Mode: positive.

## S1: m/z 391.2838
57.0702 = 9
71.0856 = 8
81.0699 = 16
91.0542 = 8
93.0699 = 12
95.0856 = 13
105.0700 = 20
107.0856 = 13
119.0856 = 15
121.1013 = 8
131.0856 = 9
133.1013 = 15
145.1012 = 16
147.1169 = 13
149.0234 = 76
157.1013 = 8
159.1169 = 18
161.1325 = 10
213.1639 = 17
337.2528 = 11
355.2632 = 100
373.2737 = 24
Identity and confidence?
Likely 12-Ketolithocholic acid, CC(CCC(=O)O)C1CCC2C3CCC4CC(O)CCC4(C)C3CC(=O)C12C or a close isomer (C24H38O4, [M+H]+). Confidence 0.74. Retention 2.8 min.
Peak formulas, by exact mass: 57.0702 = C4H9+ | 71.0856 = C5H11+ | 81.0699 = C6H9+ | 91.0542 = C7H7+ | 93.0699 = C7H9+ | 95.0856 = C7H11+ | 105.0700 = C8H9+ | 107.0856 = C8H11+ | 119.0856 = C9H11+ | 121.1013 = C9H13+ | 131.0856 = C10H11+ | 133.1013 = C10H13+ | 145.1012 = C11H13+ | 147.1169 = C11H15+ | 149.0234 = C8H5O3+ | 157.1013 = C12H13+ | 159.1169 = C12H15+ | 161.1325 = C12H17+ | 213.1639 = C16H21+ | 337.2528 = C24H33O+ (loss of 3 H2O) | 355.2632 = C24H35O2+ (loss of 2 H2O) | 373.2737 = C24H37O3+ (loss of H2O)
Structure candidates for C24H38O4 [M+H]+, most likely first: 0.28 12-Ketolithocholic acid, CC(CCC(=O)O)C1CCC2C3CCC4CC(O)CCC4(C)C3CC(=O)C12C | 0.12 3beta-Hydroxy-11-oxo-5beta-cholan-24-oic Acid, CC(CCC(=O)O)C1CCC2C3CCC4CC(O)CCC4(C)C3C(=O)CC12C | 0.06 3alpha,7beta-Dihydroxy-5beta-chol-22-en-24-oic Acid, CC(C=CC(=O)O)C1CCC2C3C(O)CC4CC(O)CCC4(C)C3CCC12C | 0.05 7beta-Hydroxy-12-oxo-5beta-cholan-24-oic Acid, CC(CCC(=O)O)C1CCC2C3C(O)CC4CCCCC4(C)C3CC(=O)C12C | 0.49 not listed

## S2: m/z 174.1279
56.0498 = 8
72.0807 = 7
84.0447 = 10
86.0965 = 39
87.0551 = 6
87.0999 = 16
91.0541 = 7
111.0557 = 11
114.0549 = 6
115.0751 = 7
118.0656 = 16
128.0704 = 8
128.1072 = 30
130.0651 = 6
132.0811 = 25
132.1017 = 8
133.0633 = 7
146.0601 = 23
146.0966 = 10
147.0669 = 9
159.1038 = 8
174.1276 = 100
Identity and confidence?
The ion is C12H16N+. Retention 3.8 min.

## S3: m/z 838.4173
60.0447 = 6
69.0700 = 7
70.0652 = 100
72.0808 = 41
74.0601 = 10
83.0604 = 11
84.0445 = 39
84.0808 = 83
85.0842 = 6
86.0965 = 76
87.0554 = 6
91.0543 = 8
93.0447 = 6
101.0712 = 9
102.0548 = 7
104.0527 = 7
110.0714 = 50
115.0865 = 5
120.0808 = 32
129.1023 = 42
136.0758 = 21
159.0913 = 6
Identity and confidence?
By mass alone: 159.0913 C10H11N2+, 136.0758 C8H10NO+, 129.1023 C6H13N2O+, 120.0808 C8H10N+, 110.0714 C5H8N3+, 102.0548 C4H8NO2+, 101.0712 C4H9N2O+, 93.0447 C5H5N2+, 91.0543 C7H7+, 87.0554 C3H7N2O+, 86.0965 C5H12N+, 84.0808 C5H10N+, 84.0445 C4H6NO+, 83.0604 C4H7N2+, 74.0601 C3H8NO+, 72.0808 C4H10N+, 70.0652 C4H8N+, 69.0700 C5H9+, 60.0447 C2H6NO+. Retention 6.0 min.

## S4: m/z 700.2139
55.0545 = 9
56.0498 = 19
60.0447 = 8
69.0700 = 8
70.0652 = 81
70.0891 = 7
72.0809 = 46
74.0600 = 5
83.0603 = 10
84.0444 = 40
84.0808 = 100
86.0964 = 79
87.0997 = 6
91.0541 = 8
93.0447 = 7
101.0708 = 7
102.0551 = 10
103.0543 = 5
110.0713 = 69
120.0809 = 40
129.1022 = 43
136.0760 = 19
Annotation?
By mass alone: 136.0760 C8H10NO+, 129.1022 C6H13N2O+, 120.0809 C8H10N+, 110.0713 C5H8N3+, 103.0543 C8H7+, 102.0551 C4H8NO2+, 101.0708 C4H9N2O+, 93.0447 C5H5N2+, 91.0541 C7H7+, 86.0964 C5H12N+, 84.0808 C5H10N+, 84.0444 C4H6NO+, 83.0603 C4H7N2+, 74.0600 C3H8NO+, 72.0809 C4H10N+, 70.0652 C4H8N+, 69.0700 C5H9+, 60.0447 C2H6NO+, 56.0498 C3H6N+, 55.0545 C4H7+. Retention 6.1 min.

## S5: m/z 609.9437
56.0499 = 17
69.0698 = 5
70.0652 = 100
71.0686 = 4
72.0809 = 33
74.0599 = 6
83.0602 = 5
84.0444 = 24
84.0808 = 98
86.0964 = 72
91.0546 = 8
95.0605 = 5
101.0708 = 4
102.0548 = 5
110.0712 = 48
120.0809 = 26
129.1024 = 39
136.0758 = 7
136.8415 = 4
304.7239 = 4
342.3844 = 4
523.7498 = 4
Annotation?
By mass alone: 136.0758 C8H10NO+, 129.1024 C6H13N2O+, 120.0809 C8H10N+, 110.0712 C5H8N3+, 102.0548 C4H8NO2+, 91.0546 C7H7+, 86.0964 C5H12N+, 84.0808 C5H10N+, 84.0444 C4H6NO+, 83.0602 C4H7N2+, 74.0599 C3H8NO+, 72.0809 C4H10N+, 70.0652 C4H8N+, 69.0698 C5H9+, 56.0499 C3H6N+. Retention 6.1 min.

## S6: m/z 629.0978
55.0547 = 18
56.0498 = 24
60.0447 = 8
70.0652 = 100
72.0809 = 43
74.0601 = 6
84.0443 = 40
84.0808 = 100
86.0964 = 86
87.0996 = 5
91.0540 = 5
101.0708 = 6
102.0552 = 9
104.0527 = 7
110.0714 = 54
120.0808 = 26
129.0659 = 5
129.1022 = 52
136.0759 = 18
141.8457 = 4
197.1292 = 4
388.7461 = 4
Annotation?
By mass alone: 136.0759 C8H10NO+, 129.1022 C6H13N2O+, 129.0659 C5H9N2O2+, 120.0808 C8H10N+, 110.0714 C5H8N3+, 102.0552 C4H8NO2+, 101.0708 C4H9N2O+, 86.0964 C5H12N+, 84.0808 C5H10N+, 84.0443 C4H6NO+, 74.0601 C3H8NO+, 72.0809 C4H10N+, 70.0652 C4H8N+, 60.0447 C2H6NO+, 56.0498 C3H6N+, 55.0547 C4H7+. Formula candidates: C19H26N4O18P+, score 0.10. Retention 6.1 min.

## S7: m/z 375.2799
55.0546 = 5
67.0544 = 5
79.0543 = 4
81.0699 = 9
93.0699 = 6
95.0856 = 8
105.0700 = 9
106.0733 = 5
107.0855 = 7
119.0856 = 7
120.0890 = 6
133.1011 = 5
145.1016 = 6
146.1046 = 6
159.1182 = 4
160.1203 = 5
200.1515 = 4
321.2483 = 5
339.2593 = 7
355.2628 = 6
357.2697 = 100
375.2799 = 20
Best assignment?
Precursor loses H2O to 357.2697. By mass alone: 145.1016 C11H13+, 119.0856 C9H11+, 107.0855 C8H11+, 105.0700 C8H9+, 95.0856 C7H11+, 93.0699 C7H9+, 81.0699 C6H9+, 67.0544 C5H7+, 55.0546 C4H7+. Retention 2.7 min.

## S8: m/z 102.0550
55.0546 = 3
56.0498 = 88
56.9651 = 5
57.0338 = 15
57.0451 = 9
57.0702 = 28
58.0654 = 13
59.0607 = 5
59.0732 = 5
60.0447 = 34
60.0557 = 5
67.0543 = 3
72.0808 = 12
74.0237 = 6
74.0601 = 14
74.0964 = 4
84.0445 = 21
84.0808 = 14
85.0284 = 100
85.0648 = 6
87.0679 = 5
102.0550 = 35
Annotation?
C4H8NO2+; most likely C4H7NO2 as [M+H]+. No structure assigned. Confidence 0.77. Retention 5.7 min.
Peak formulas, by exact mass: 56.0498 = C3H6N+ (loss of CH2O2) | 57.0338 = C3H5O+ (loss of CH3NO) | 58.0654 = C3H8N+ (loss of CO2) | 60.0447 = C2H6NO+ (loss of C2H2O) | 74.0237 = C2H4NO2+ (loss of C2H4) | 74.0601 = C3H8NO+ (loss of CO) | 84.0445 = C4H6NO+ (loss of H2O) | 85.0284 = C4H5O2+ (loss of NH3) | 102.0550 = precursor

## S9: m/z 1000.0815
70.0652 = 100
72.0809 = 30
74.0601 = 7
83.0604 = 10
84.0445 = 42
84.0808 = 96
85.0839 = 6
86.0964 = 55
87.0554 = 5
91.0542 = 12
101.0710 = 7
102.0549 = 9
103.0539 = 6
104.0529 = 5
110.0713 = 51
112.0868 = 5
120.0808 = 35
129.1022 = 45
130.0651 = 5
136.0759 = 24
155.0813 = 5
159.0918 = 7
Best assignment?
By mass alone: 159.0918 C10H11N2+, 155.0813 C7H11N2O2+, 136.0759 C8H10NO+, 130.0651 C9H8N+, 129.1022 C6H13N2O+, 120.0808 C8H10N+, 112.0868 C5H10N3+, 110.0713 C5H8N3+, 103.0539 C8H7+, 102.0549 C4H8NO2+, 101.0710 C4H9N2O+, 91.0542 C7H7+, 86.0964 C5H12N+, 84.0808 C5H10N+, 84.0445 C4H6NO+, 83.0604 C4H7N2+, 74.0601 C3H8NO+, 72.0809 C4H10N+, 70.0652 C4H8N+. Retention 6.1 min.

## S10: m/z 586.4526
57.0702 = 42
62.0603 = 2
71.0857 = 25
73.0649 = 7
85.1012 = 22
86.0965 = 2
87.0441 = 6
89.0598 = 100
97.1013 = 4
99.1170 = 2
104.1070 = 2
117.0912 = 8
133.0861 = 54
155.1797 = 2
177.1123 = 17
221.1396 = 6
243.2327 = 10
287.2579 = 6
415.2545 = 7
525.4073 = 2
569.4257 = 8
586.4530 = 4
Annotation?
[M+NH4]+ of C29H60O10; a weak lead is CCCCCCCCCCCOCCOCCOCCOCCOCCOCCOCCOCCOCCO or something close to it. Confidence 0.62. Retention 3.0 min.
Peak formulas, by exact mass: 57.0702 = C4H9+ | 71.0857 = C5H11+ | 73.0649 = C4H9O+ | 85.1012 = C6H13+ | 87.0441 = C4H7O2+ | 89.0598 = C4H9O2+ | 117.0912 = C6H13O2+ | 133.0861 = C6H13O3+ | 177.1123 = C8H17O4+ | 243.2327 = C15H31O2+ | 287.2579 = C17H35O3+ | 415.2545 = C18H39O10+ | 569.4257 = C29H61O10+ (loss of NH3) | 586.4530 = precursor
Structure candidates for C29H60O10 [M+NH4]+, most likely first: 0.62 CCCCCCCCCCCOCCOCCOCCOCCOCCOCCOCCOCCOCCO | 0.38 not listed

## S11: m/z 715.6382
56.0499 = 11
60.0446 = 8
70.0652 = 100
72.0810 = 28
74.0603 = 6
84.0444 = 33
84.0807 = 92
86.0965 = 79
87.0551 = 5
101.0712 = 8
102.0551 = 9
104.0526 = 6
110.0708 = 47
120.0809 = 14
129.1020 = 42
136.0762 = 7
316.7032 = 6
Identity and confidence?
By mass alone: 136.0762 C8H10NO+, 129.1020 C6H13N2O+, 120.0809 C8H10N+, 110.0708 C5H8N3+, 102.0551 C4H8NO2+, 101.0712 C4H9N2O+, 87.0551 C3H7N2O+, 86.0965 C5H12N+, 84.0807 C5H10N+, 84.0444 C4H6NO+, 74.0603 C3H8NO+, 72.0810 C4H10N+, 70.0652 C4H8N+, 60.0446 C2H6NO+, 56.0499 C3H6N+. Retention 6.3 min.

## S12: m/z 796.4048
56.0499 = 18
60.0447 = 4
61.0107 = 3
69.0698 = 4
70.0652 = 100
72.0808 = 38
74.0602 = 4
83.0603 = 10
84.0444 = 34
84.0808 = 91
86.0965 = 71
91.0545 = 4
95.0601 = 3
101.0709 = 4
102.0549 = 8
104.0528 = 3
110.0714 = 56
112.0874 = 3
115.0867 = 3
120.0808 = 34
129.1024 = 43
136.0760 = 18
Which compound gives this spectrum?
By mass alone: 136.0760 C8H10NO+, 129.1024 C6H13N2O+, 120.0808 C8H10N+, 110.0714 C5H8N3+, 102.0549 C4H8NO2+, 86.0965 C5H12N+, 84.0808 C5H10N+, 84.0444 C4H6NO+, 83.0603 C4H7N2+, 72.0808 C4H10N+, 70.0652 C4H8N+, 56.0499 C3H6N+. Retention 6.3 min.

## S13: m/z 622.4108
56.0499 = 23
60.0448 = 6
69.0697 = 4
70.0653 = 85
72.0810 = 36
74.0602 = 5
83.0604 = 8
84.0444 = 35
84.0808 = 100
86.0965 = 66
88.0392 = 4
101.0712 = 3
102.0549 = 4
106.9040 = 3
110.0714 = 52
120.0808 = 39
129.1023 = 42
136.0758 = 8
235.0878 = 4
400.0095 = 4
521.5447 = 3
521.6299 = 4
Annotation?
By mass alone: 136.0758 C8H10NO+, 129.1023 C6H13N2O+, 120.0808 C8H10N+, 110.0714 C5H8N3+, 86.0965 C5H12N+, 84.0808 C5H10N+, 84.0444 C4H6NO+, 83.0604 C4H7N2+, 72.0810 C4H10N+, 70.0653 C4H8N+, 60.0448 C2H6NO+, 56.0499 C3H6N+. Retention 6.1 min.

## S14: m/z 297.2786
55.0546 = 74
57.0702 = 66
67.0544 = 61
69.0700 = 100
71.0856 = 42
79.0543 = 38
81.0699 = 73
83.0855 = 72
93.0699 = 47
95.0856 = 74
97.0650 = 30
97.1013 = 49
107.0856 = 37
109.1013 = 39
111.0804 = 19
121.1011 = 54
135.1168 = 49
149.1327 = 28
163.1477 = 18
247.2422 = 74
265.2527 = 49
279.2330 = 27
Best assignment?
A weak lead: FA 18:1 methyl ester, C19H36O2, [M+H]+. Confidence 0.65. Retention 6.7 min.
Peak formulas, by exact mass: 55.0546 = C4H7+ | 57.0702 = C4H9+ | 67.0544 = C5H7+ | 69.0700 = C5H9+ | 71.0856 = C5H11+ | 79.0543 = C6H7+ | 81.0699 = C6H9+ | 83.0855 = C6H11+ | 93.0699 = C7H9+ | 95.0856 = C7H11+ | 97.0650 = C6H9O+ | 97.1013 = C7H13+ | 107.0856 = C8H11+ | 109.1013 = C8H13+ | 111.0804 = C7H11O+ | 121.1011 = C9H13+ | 135.1168 = C10H15+ | 149.1327 = C11H17+ | 163.1477 = C12H19+ | 247.2422 = C18H31+ (loss of CH6O2) | 265.2527 = C18H33O+ (loss of CH4O)

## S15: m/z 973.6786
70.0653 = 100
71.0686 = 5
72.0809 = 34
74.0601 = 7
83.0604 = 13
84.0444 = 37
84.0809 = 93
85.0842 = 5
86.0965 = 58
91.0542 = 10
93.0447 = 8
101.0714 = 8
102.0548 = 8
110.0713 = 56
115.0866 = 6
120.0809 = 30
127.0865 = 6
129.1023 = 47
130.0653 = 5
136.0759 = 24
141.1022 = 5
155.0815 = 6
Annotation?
By mass alone: 155.0815 C7H11N2O2+, 141.1022 C7H13N2O+, 136.0759 C8H10NO+, 129.1023 C6H13N2O+, 127.0865 C6H11N2O+, 120.0809 C8H10N+, 115.0866 C5H11N2O+, 110.0713 C5H8N3+, 102.0548 C4H8NO2+, 101.0714 C4H9N2O+, 93.0447 C5H5N2+, 91.0542 C7H7+, 86.0965 C5H12N+, 84.0809 C5H10N+, 84.0444 C4H6NO+, 83.0604 C4H7N2+, 74.0601 C3H8NO+, 72.0809 C4H10N+, 70.0653 C4H8N+. Retention 6.1 min.

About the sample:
Organism or sample type: Mus musculus
MS platform: Q Exactive
This injection: time: 89 days post infection; material: small intestine tissue; method: C8 reverse phase, positive mode, Q Exactive ddMS2; health: Chagas disease; treatment: Trypanosoma cruzi infection; distance from anus: 15 cm; setting: ileum
Data set: Mice GIMap Small-Intestine Positive
